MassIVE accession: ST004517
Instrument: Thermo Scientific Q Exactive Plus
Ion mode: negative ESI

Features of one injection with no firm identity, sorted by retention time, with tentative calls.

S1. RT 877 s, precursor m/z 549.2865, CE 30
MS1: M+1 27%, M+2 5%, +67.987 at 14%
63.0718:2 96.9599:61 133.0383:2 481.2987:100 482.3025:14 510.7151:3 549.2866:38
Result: Ion formula probably C28H46NaO7S-. This ion alone may not settle the call. Estimated probability 0.54.

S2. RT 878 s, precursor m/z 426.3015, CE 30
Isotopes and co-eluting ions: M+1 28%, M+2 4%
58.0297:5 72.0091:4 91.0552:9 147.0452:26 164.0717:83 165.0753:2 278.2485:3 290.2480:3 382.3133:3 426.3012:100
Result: A weak lead: FA 18:2 amide of phenylalanine, C27H41NO3, [M-H]-. Estimated probability 0.59.

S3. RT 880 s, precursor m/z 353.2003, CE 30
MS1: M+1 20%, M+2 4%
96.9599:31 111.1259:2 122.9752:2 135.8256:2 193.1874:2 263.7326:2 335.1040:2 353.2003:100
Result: Ion formula probably C16H33O6S-. Estimated probability 0.68.
Possible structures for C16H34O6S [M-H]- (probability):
- 14% 2-(2-dodecoxyethoxy)ethyl hydrogen sulfate, CCCCCCCCCCCCOCCOCCOS(=O)(=O)O
- 86% other

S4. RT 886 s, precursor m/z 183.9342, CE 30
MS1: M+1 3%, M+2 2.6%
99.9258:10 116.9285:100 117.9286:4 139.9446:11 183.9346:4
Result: Reads as inorganic or metal-containing ion. Estimated probability 0.80.

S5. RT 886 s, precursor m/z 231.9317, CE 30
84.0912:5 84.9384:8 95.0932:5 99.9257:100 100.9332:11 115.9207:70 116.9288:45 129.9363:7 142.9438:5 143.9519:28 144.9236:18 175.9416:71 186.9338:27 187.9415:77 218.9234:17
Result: Reads as inorganic or metal-containing ion. Estimated probability 0.80.

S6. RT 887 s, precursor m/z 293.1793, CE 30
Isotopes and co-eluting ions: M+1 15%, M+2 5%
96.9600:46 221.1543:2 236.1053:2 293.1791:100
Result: Ion C14H29O4S-, likely [M-H]- of C14H30O4S; structure open. Class: Organic sulfuric acids and derivatives. Estimated probability 0.97.
Possible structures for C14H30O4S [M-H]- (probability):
- 30% Myristyl sulfate, CCCCCCCCCCCCCCOS(=O)(=O)O
- 11% sodium-tetradecyl-sulfate, CCCCC(CC)CCC(CC(C)C)OS(=O)(=O)O
- 59% other

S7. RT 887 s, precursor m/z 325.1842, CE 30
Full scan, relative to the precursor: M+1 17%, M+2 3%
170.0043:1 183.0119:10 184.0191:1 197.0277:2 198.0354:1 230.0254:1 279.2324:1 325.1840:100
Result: [M-H]- of C18H30O3S; a weak lead is 4-dodecan-6-ylbenzenesulfonic acid, CCCCCCC(CCCCC)c1ccc(S(=O)(=O)O)cc1 or something close to it. Class: Benzene and substituted derivatives. Estimated probability 0.52.
Possible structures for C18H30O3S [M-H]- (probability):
- 30% 4-dodecan-3-ylbenzenesulfonic acid, CCCCCCCCCC(CC)c1ccc(S(=O)(=O)O)cc1
- 9% 4-dodecan-2-ylbenzenesulfonic acid, CCCCCCCCCCC(C)c1ccc(S(=O)(=O)O)cc1
- 3% 4-dodecan-6-ylbenzenesulfonic acid, CCCCCCC(CCCCC)c1ccc(S(=O)(=O)O)cc1
- 3% 4-(4,6,8-trimethylnonan-3-yl)benzenesulfonic acid, CCC(c1ccc(S(=O)(=O)O)cc1)C(C)CC(C)CC(C)C
- 55% other

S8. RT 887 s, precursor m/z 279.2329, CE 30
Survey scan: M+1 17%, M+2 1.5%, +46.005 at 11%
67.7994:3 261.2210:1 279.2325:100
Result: Mass differences fit H2O to 261.2210. Composition C18H31O2-; not identified further. A better scan would help confirm this.

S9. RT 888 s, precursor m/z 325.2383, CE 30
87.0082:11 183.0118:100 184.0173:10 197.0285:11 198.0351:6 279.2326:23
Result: Ion formula probably C19H33O4-. This ion alone may not settle the call. The spectrum may be mixed.

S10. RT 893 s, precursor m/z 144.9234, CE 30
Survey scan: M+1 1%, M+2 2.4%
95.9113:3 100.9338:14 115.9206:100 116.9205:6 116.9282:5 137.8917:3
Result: Reads as inorganic or metal-containing ion. Estimated probability 0.80.

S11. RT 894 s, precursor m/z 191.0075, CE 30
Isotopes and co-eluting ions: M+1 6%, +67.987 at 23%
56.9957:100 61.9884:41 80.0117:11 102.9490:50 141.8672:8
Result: Composition C6H4N2NaO4-; not identified further. This ion alone may not settle the call.

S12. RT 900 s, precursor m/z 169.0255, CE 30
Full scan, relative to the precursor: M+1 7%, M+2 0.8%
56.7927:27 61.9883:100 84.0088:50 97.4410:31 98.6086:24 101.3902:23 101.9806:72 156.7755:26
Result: Ion formula probably C6H5N2O4-. Much of the strong signal is not assigned to this ion.

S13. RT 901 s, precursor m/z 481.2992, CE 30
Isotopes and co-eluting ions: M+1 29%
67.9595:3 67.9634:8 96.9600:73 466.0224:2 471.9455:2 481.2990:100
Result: Ion C27H45O5S-, likely [M-H]- of C27H46O5S; structure open. Class: Steroids and steroid derivatives. A better scan would help confirm this. Estimated probability 0.89.
Possible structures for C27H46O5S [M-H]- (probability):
- 39% larsucosterol, CC(CCCC(C)(C)O)C1CCC2C3CC=C4CC(OS(=O)(=O)O)CCC4(C)C3CCC12C
- 8% hydroxycholesterol 24-sulfate, CC(C)C(CCC(C)C1CCC2C3CC=C4CC(O)CCC4(C)C3CCC12C)OS(=O)(=O)O
- 6% hydroxycholesterol 3-sulfate, CC(C)C(O)CCC(C)C1CCC2C3CC=C4CC(OS(=O)(=O)O)CCC4(C)C3CCC12C
- 3% 26-hydroxycholesterol 3-sulfate, CC(CO)CCCC(C)C1CCC2C3CC=C4CC(OS(=O)(=O)O)CCC4(C)C3CCC12C
- 3% CC(CCCC(C)C1CCC2C3CC=C4CCCCC4(C)C3CCC12C)C(O)OS(=O)(=O)O
- 41% other

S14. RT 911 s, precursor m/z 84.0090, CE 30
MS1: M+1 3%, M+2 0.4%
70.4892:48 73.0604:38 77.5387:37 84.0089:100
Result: Composition C3H2NO2-; not identified further. Possibly formed in the source.

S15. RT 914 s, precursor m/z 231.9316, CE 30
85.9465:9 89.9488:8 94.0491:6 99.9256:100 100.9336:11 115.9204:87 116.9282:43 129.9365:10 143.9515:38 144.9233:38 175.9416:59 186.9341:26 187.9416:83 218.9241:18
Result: Reads as inorganic or metal-containing ion. Estimated probability 0.80.

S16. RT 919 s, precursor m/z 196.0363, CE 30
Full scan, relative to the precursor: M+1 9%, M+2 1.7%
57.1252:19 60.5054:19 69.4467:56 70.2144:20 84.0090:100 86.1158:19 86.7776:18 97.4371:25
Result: Composition C7H6N3O4-; not identified further. A better scan would help confirm this. Much of the strong signal is not assigned to this ion.

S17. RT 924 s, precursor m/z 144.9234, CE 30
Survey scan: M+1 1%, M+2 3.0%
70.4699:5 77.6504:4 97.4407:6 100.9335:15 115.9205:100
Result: Reads as inorganic or metal-containing ion. Estimated probability 0.80.

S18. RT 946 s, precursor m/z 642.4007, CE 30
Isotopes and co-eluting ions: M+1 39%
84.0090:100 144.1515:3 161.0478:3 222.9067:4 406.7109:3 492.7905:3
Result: Tentative formulas, best first: C37H56NO8- (score 0.38, explains 71%). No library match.

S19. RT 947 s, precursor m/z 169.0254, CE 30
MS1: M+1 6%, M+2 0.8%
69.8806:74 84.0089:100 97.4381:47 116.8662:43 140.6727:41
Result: Composition C6H5N2O4-; not identified further. Much of the strong signal is not assigned to this ion.
